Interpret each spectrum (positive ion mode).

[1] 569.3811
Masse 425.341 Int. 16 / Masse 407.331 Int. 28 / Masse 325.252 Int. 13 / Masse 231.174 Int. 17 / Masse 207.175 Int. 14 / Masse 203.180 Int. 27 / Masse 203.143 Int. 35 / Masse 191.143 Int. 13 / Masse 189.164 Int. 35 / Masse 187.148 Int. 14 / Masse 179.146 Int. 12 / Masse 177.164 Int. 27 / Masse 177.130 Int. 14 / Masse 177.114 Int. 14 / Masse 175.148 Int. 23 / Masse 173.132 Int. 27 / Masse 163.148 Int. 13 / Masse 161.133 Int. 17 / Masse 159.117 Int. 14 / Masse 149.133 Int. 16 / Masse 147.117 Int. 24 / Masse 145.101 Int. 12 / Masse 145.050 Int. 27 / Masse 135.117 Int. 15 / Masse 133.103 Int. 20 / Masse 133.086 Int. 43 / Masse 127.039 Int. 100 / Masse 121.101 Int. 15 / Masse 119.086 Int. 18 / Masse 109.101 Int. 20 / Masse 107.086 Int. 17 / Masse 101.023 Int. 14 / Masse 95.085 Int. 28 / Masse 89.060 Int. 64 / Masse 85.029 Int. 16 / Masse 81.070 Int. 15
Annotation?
Ion formula probably C35H53O6+. Estimated probability 0.74. RT = 338 s.
Peaks:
- 81.070: C6H9+
- 85.029: C4H5O2+
- 95.085: C7H11+
- 101.023: C4H5O3+
- 107.086: C8H11+
- 109.101: C8H13+
- 119.086: C9H11+
- 121.101: C9H13+
- 127.039: C6H7O3+
- 135.117: C10H15+
- 145.050: C6H9O4+
- 145.101: C11H13+
- 147.117: C11H15+
- 149.133: C11H17+
- 159.117: C12H15+
- 161.133: C12H17+
- 163.148: C12H19+
- 173.132: C13H17+
- 175.148: C13H19+
- 177.164: C13H21+
- 187.148: C14H19+
- 189.164: C14H21+
- 191.143: C13H19O+
- 203.143: C14H19O+
- 203.180: C15H23+
- 207.175: C14H23O+
- 231.174: C16H23O+
- 325.252: C23H33O+
- 407.331: C29H43O+ loss of C6H10O5
- 425.341: C29H45O2+ loss of C6H8O4

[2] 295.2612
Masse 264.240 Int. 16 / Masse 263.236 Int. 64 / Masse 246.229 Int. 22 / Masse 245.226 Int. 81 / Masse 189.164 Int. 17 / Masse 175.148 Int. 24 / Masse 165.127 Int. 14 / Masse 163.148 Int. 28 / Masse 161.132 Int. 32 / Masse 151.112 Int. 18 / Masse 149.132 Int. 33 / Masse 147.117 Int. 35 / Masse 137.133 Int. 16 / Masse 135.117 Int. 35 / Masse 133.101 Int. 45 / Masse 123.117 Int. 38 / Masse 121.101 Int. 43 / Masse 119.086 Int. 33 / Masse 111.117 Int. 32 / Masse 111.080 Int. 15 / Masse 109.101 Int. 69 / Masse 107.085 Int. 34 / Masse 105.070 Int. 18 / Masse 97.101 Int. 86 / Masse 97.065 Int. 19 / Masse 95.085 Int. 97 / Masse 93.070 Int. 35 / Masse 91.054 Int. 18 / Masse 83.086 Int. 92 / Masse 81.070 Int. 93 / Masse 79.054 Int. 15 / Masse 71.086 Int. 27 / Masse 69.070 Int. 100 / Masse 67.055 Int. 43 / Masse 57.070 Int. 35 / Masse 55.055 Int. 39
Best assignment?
Tentatively the lipid FA 18:1;O methyl ester (C19H36O3, [M+H-H2O]+). Estimated probability 0.66. RT = 339 s.
Peaks:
- 55.055: C4H7+
- 57.070: C4H9+
- 67.055: C5H7+
- 69.070: C5H9+
- 71.086: C5H11+
- 79.054: C6H7+
- 81.070: C6H9+
- 83.086: C6H11+
- 91.054: C7H7+
- 93.070: C7H9+
- 95.085: C7H11+
- 97.065: C6H9O+ loss of C13H26O
- 97.101: C7H13+ loss of C12H22O2
- 105.070: C8H9+ loss of C11H26O2
- 107.085: C8H11+ loss of C11H24O2
- 109.101: C8H13+ loss of C11H22O2
- 111.080: C7H11O+ loss of C12H24O
- 111.117: C8H15+ loss of C11H20O2
- 119.086: C9H11+ loss of C10H24O2
- 121.101: C9H13+ loss of C10H22O2
- 123.117: C9H15+ loss of C10H20O2
- 133.101: C10H13+ loss of C9H22O2
- 135.117: C10H15+ loss of C9H20O2
- 137.133: C10H17+ loss of C9H18O2
- 147.117: C11H15+ loss of C8H20O2
- 149.132: C11H17+ loss of C8H18O2
- 151.112: C10H15O+ loss of C9H20O
- 161.132: C12H17+ loss of C7H18O2
- 163.148: C12H19+ loss of C7H16O2
- 165.127: C11H17O+ loss of C8H18O
- 245.226: C18H29+ loss of CH6O2
- 263.236: C18H31O+ loss of CH4O

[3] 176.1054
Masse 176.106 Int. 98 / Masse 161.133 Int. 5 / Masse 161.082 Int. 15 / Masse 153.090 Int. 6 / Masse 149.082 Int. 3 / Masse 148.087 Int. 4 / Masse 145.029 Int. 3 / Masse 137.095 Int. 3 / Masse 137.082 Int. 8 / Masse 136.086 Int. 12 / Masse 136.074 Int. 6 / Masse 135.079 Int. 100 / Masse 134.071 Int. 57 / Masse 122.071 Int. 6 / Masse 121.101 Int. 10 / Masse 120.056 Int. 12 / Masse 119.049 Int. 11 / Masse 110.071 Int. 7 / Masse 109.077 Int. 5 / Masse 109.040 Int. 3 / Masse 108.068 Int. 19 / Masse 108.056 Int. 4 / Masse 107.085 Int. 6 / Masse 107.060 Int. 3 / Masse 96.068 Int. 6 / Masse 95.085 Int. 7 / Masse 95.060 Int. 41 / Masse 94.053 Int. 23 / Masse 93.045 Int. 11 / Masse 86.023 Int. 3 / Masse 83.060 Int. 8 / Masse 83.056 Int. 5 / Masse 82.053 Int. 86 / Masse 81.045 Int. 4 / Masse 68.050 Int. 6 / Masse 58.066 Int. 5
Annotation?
Ion formula probably C11H14NO+. This ion alone may not settle the call. RT = 339 s

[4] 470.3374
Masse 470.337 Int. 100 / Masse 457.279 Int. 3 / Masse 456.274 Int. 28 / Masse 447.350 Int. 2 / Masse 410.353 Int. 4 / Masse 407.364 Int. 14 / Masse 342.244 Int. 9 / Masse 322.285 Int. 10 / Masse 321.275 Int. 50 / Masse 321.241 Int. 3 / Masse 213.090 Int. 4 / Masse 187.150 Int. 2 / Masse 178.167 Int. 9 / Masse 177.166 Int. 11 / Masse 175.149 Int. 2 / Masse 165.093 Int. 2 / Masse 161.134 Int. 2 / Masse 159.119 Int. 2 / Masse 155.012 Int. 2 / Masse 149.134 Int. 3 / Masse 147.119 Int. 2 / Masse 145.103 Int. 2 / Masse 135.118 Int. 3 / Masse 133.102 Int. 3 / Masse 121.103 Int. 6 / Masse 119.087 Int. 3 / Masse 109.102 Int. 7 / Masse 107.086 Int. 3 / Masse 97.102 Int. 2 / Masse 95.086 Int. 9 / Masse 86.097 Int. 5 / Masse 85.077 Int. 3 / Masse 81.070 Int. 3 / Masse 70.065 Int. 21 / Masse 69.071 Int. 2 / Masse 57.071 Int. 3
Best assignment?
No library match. Formula: undetermined. Low-mass fragments fit 149.134 C11H17+, 135.118 C10H15+, 133.102 C10H13+, 109.102 C8H13+, 107.086 C8H11+, 95.086 C7H11+, 86.097 C5H12N+, 85.077 C4H9N2+, 81.070 C6H9+, 70.065 C4H8N+, 57.071 C4H9+. Often a marker: 70.065 (proline immonium); isomers are possible. RT = 339 s

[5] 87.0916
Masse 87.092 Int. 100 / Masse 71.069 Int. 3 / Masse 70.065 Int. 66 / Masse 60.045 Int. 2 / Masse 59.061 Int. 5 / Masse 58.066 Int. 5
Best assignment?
[M+H]+ of C4H10N2; best candidate, uncertain: Piperazine, C1CNCCN1. Estimated probability 0.70. RT = 340 s.
Peaks:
- 58.066: C3H8N+ loss of CH3N
- 59.061: C2H7N2+ loss of C2H4
- 70.065: C4H8N+ loss of NH3
- 87.092: C4H11N2+ (precursor)
Candidates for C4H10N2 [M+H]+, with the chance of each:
- Piperazine, C1CNCCN1 0.70
- pyrrolidin-3-amine, NC1CCNC1 0.04
- not listed 0.26

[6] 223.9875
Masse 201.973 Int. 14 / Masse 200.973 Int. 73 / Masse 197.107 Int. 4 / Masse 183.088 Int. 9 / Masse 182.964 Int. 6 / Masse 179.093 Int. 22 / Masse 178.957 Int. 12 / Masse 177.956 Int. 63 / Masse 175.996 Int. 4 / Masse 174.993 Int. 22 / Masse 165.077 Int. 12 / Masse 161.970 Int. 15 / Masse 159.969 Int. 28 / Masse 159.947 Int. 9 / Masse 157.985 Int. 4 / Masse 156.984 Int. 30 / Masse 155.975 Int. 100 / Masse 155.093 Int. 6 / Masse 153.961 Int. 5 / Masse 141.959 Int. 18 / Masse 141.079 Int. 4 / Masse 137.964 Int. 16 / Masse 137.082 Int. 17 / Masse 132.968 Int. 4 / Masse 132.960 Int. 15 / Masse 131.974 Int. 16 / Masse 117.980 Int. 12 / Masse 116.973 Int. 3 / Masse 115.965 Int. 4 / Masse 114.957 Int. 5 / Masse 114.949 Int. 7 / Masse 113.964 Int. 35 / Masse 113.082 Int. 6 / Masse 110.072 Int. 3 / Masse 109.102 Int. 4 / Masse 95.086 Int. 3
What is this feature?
Likely inorganic or metal-containing ion. Estimated probability 0.80. RT = 341 s

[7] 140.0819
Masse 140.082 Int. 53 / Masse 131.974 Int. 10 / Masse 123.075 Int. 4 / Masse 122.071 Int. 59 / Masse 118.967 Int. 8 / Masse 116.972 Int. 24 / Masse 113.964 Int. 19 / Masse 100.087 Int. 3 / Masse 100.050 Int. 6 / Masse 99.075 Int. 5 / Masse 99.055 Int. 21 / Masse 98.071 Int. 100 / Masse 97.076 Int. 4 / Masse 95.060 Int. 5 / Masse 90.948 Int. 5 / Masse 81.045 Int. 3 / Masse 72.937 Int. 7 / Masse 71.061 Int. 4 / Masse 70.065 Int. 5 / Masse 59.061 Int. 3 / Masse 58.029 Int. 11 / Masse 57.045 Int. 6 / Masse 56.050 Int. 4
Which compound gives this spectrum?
Likely formula C6H9N3O ([M+H]+, ion C6H10N3O+). Estimated probability 0.85. RT = 341 s.
Peaks:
- 57.045: C2H5N2+ loss of C4H5NO
- 58.029: C2H4NO+ loss of C4H6N2
- 70.065: C4H8N+ loss of C2H2N2O
- 95.060: C5H7N2+ loss of CH3NO
- 97.076: C5H9N2+ loss of HNCO
- 98.071: C4H8N3+ loss of C2H2O
- 99.055: C4H7N2O+ loss of C2H3N
- 100.050: C3H6N3O+ loss of C3H4
- 122.071: C6H8N3+ loss of H2O
- 140.082: C6H10N3O+ (precursor)

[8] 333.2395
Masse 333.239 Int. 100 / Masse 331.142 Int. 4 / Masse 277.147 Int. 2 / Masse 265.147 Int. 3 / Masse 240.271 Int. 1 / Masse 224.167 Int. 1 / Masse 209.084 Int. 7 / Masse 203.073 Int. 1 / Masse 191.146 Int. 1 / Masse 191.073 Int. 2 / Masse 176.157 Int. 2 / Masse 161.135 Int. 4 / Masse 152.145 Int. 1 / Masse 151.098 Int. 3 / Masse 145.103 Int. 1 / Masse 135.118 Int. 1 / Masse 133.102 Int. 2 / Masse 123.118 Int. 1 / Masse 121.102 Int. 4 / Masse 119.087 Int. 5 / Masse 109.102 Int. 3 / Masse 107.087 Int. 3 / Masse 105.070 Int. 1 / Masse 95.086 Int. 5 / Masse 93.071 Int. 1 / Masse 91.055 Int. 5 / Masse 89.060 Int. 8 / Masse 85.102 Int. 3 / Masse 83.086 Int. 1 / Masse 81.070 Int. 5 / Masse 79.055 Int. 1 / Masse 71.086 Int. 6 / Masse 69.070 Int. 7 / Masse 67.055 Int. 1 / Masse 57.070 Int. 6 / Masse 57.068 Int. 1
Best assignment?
Likely formula C19H34O3 ([M+Na]+, ion C19H34NaO3+). Estimated probability 0.81. RT = 342 s.
Peaks:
- 57.070: C4H9+
- 67.055: C5H7+
- 69.070: C5H9+
- 71.086: C5H11+
- 79.055: C6H7+
- 81.070: C6H9+
- 83.086: C6H11+
- 85.102: C6H13+
- 91.055: C7H7+
- 93.071: C7H9+
- 95.086: C7H11+
- 105.070: C8H9+
- 107.087: C8H11+
- 109.102: C8H13+
- 121.102: C9H13+
- 123.118: C9H15+
- 133.102: C10H13+
- 135.118: C10H15+ loss of C9H19NaO3
- 333.239: C19H34NaO3+ (precursor)

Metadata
Organism: Mus musculus
Mass spectrometer: Q-Exactive
Preparation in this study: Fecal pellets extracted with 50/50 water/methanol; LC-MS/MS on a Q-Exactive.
Genotype: LDLR knockout
Medium: high-fat diet
Setting: On counter
Dose: 4 weeks
Treatment: room air control
Extract: 50/50 water/methanol
Cage: 11
Time: collection 1
Material: feces
Latitude and longitude as deposited: 32.84 N, 117.26 W
Dataset: Mouse Fecal Metabolites
Keywords: Mouse, Fecal, Feces
